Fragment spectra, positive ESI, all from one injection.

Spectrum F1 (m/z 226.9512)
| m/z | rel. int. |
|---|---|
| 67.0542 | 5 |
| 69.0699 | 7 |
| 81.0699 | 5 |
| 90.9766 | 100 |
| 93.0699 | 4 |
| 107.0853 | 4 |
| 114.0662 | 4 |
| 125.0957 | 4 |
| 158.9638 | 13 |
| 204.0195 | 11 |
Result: Probably not a sample metabolite as such: salt cluster ion, C3H3O6Na4+. Estimated probability 0.97. Eluted at 5.5 min.

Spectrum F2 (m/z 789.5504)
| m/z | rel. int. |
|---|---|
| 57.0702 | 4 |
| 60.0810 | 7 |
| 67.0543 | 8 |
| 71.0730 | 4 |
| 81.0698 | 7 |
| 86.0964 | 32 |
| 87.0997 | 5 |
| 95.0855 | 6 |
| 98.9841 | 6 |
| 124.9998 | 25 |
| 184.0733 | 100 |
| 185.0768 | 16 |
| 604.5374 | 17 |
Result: Low-mass fragments fit 95.0855 C7H11+, 86.0964 C5H12N+, 81.0698 C6H9+, 67.0543 C5H7+, 60.0810 C3H10N+. No confident formula. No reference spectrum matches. Eluted at 5.6 min.

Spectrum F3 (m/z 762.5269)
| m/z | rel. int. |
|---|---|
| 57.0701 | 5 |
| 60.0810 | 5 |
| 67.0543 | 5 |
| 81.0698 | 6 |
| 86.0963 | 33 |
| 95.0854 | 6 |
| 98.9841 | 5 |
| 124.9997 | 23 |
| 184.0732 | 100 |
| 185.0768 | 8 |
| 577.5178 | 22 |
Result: Likely the lipid PS 34:1 (C40H76NO10P, [M+H]+). Estimated probability 0.89. Eluted at 5.6 min.
Peaks:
577.5178 C37H69O4+
184.0732 C5H15NO4P+
124.9997 C2H6O4P+
98.9841 H4O4P+
95.0854 C7H11+
86.0963 C5H12N+
81.0698 C6H9+
67.0543 C5H7+
60.0810 C3H10N+
57.0701 C4H9+

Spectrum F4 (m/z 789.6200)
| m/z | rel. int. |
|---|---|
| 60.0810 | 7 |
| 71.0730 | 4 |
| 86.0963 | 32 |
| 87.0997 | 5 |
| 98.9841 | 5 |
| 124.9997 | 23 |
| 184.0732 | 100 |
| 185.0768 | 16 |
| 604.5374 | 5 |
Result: Likely the lipid PC 36:1 (C44H86NO8P, [M+H]+). The selected precursor is its M+1 isotope peak. Estimated probability 0.70. Eluted at 5.7 min.

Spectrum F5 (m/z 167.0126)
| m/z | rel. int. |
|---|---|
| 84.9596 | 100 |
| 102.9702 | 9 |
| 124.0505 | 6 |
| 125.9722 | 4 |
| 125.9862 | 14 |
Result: Reads as inorganic or metal-containing ion. Estimated probability 0.80. Eluted at 5.7 min.

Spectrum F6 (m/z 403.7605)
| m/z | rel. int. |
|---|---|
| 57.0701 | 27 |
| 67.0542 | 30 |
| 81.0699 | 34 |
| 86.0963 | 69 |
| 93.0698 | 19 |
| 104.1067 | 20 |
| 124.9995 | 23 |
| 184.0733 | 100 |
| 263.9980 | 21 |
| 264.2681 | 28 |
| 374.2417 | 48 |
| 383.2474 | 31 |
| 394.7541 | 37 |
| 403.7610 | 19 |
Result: Low-mass fragments fit 104.1067 C5H14NO+, 93.0698 C7H9+, 86.0963 C5H12N+, 81.0699 C6H9+, 67.0542 C5H7+, 57.0701 C4H9+. Often a marker: 104.1067 (choline); isomers are possible. No confident formula. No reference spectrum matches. Eluted at 5.7 min.

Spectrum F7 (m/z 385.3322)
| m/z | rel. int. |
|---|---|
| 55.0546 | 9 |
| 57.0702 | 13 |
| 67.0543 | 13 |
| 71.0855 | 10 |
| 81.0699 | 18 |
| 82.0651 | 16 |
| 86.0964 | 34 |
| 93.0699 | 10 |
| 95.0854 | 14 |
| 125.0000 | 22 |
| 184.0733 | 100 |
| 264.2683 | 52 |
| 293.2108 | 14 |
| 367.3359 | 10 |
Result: Low-mass fragments fit 95.0854 C7H11+, 93.0699 C7H9+, 86.0964 C5H12N+, 82.0651 C5H8N+, 81.0699 C6H9+, 71.0855 C5H11+, 67.0543 C5H7+, 57.0702 C4H9+, 55.0546 C4H7+. No confident formula. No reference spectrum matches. Eluted at 5.7 min.

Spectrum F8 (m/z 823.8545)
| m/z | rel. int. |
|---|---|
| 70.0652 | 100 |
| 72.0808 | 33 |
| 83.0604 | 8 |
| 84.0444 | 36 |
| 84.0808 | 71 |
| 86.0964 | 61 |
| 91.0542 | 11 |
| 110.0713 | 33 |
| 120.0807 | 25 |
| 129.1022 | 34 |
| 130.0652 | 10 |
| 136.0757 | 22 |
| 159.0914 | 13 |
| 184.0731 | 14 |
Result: Low-mass fragments fit 159.0914 C10H11N2+, 136.0757 C8H10NO+, 130.0652 C9H8N+, 129.1022 C6H13N2O+, 120.0807 C8H10N+, 110.0713 C5H8N3+, 91.0542 C7H7+, 86.0964 C5H12N+, 84.0808 C5H10N+, 84.0444 C4H6NO+, 83.0604 C4H7N2+, 72.0808 C4H10N+, 70.0652 C4H8N+. Often a marker: 136.0757 (tyrosine immonium), 120.0807 (phenylalanine immonium), 110.0713 (histidine immonium); isomers are possible. No confident formula. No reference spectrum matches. Eluted at 5.8 min.

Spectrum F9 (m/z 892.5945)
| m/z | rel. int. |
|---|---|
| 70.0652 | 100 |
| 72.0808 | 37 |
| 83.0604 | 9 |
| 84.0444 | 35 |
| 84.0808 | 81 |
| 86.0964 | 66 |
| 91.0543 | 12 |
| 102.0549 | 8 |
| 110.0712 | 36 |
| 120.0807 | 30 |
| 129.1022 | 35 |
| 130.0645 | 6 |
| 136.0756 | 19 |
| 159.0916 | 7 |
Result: Low-mass fragments fit 159.0916 C10H11N2+, 136.0756 C8H10NO+, 129.1022 C6H13N2O+, 120.0807 C8H10N+, 110.0712 C5H8N3+, 102.0549 C4H8NO2+, 91.0543 C7H7+, 86.0964 C5H12N+, 84.0808 C5H10N+, 84.0444 C4H6NO+, 83.0604 C4H7N2+, 72.0808 C4H10N+, 70.0652 C4H8N+. Often a marker: 136.0756 (tyrosine immonium), 120.0807 (phenylalanine immonium), 110.0712 (histidine immonium); isomers are possible. No confident formula. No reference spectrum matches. Eluted at 5.8 min.

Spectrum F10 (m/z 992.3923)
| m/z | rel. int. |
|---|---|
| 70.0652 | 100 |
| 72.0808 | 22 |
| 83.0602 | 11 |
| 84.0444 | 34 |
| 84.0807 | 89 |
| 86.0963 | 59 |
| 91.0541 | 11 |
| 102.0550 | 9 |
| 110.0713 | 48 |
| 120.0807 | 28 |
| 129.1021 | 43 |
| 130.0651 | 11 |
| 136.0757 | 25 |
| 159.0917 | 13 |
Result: Low-mass fragments fit 159.0917 C10H11N2+, 136.0757 C8H10NO+, 130.0651 C9H8N+, 129.1021 C6H13N2O+, 120.0807 C8H10N+, 110.0713 C5H8N3+, 102.0550 C4H8NO2+, 91.0541 C7H7+, 86.0963 C5H12N+, 84.0807 C5H10N+, 84.0444 C4H6NO+, 83.0602 C4H7N2+, 72.0808 C4H10N+, 70.0652 C4H8N+. Often a marker: 136.0757 (tyrosine immonium), 120.0807 (phenylalanine immonium), 110.0713 (histidine immonium); isomers are possible. No confident formula. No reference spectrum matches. Eluted at 5.9 min.

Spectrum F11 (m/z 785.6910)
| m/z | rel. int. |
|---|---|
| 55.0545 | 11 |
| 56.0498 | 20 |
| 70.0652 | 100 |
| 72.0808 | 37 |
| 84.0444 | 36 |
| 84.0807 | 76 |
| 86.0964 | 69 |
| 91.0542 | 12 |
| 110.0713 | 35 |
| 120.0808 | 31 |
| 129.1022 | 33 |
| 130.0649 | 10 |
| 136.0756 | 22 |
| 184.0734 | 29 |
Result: Low-mass fragments fit 136.0756 C8H10NO+, 130.0649 C9H8N+, 129.1022 C6H13N2O+, 120.0808 C8H10N+, 110.0713 C5H8N3+, 91.0542 C7H7+, 86.0964 C5H12N+, 84.0807 C5H10N+, 84.0444 C4H6NO+, 72.0808 C4H10N+, 70.0652 C4H8N+, 56.0498 C3H6N+, 55.0545 C4H7+. Often a marker: 136.0756 (tyrosine immonium), 120.0808 (phenylalanine immonium), 110.0713 (histidine immonium); isomers are possible. No confident formula. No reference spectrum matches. Eluted at 5.9 min.

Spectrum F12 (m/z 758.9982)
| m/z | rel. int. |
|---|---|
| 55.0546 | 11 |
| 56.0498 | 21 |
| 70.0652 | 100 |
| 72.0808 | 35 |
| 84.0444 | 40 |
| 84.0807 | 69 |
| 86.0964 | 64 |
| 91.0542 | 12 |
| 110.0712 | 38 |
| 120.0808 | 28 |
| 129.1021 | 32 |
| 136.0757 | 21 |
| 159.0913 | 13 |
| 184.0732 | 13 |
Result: Low-mass fragments fit 159.0913 C10H11N2+, 136.0757 C8H10NO+, 129.1021 C6H13N2O+, 120.0808 C8H10N+, 110.0712 C5H8N3+, 91.0542 C7H7+, 86.0964 C5H12N+, 84.0807 C5H10N+, 84.0444 C4H6NO+, 72.0808 C4H10N+, 70.0652 C4H8N+, 56.0498 C3H6N+, 55.0546 C4H7+. Often a marker: 136.0757 (tyrosine immonium), 120.0808 (phenylalanine immonium), 110.0712 (histidine immonium); isomers are possible. No confident formula. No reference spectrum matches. Eluted at 5.9 min.

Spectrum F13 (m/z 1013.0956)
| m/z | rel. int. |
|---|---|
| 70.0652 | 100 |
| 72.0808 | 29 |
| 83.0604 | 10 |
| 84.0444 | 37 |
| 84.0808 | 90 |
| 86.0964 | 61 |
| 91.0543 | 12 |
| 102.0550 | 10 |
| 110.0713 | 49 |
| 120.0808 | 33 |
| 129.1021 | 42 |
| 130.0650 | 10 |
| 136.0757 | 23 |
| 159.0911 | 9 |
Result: Low-mass fragments fit 159.0911 C10H11N2+, 136.0757 C8H10NO+, 130.0650 C9H8N+, 129.1021 C6H13N2O+, 120.0808 C8H10N+, 110.0713 C5H8N3+, 102.0550 C4H8NO2+, 91.0543 C7H7+, 86.0964 C5H12N+, 84.0808 C5H10N+, 84.0444 C4H6NO+, 83.0604 C4H7N2+, 72.0808 C4H10N+, 70.0652 C4H8N+. Often a marker: 136.0757 (tyrosine immonium), 120.0808 (phenylalanine immonium), 110.0713 (histidine immonium); isomers are possible. No confident formula. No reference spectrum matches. Eluted at 5.9 min.

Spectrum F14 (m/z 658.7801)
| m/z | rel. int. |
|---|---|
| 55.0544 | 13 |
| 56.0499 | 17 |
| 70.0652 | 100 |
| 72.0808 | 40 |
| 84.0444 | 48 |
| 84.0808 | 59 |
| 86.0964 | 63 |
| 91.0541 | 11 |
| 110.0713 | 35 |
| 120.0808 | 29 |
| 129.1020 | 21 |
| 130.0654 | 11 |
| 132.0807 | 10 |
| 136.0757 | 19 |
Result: Low-mass fragments fit 136.0757 C8H10NO+, 132.0807 C9H10N+, 130.0654 C9H8N+, 129.1020 C6H13N2O+, 120.0808 C8H10N+, 110.0713 C5H8N3+, 91.0541 C7H7+, 86.0964 C5H12N+, 84.0808 C5H10N+, 84.0444 C4H6NO+, 72.0808 C4H10N+, 70.0652 C4H8N+, 56.0499 C3H6N+, 55.0544 C4H7+. Often a marker: 136.0757 (tyrosine immonium), 120.0808 (phenylalanine immonium), 110.0713 (histidine immonium); isomers are possible. No confident formula. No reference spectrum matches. Eluted at 5.9 min.

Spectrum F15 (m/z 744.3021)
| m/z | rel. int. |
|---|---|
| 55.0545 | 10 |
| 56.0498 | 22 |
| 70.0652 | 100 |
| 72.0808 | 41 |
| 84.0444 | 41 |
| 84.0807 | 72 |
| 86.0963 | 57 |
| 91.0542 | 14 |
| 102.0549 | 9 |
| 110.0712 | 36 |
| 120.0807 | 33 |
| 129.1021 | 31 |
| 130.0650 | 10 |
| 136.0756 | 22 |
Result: Low-mass fragments fit 136.0756 C8H10NO+, 130.0650 C9H8N+, 129.1021 C6H13N2O+, 120.0807 C8H10N+, 110.0712 C5H8N3+, 102.0549 C4H8NO2+, 91.0542 C7H7+, 86.0963 C5H12N+, 84.0807 C5H10N+, 84.0444 C4H6NO+, 72.0808 C4H10N+, 70.0652 C4H8N+, 56.0498 C3H6N+, 55.0545 C4H7+. Often a marker: 136.0756 (tyrosine immonium), 120.0807 (phenylalanine immonium), 110.0712 (histidine immonium); isomers are possible. Tentative formulas, best first: C29H50N3O19+ 0.44. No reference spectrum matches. Eluted at 6.0 min.

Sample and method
Sample origin: Mus musculus
Instrument: Q Exactive
Preparation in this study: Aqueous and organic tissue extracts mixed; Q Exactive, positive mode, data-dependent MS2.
Material: oesophagus tissue
Extract: aqueous and organic extracts mixed
Method: Q Exactive, positive mode, ddMS2
Dataset: Mice GIMap Oesophagus Positive
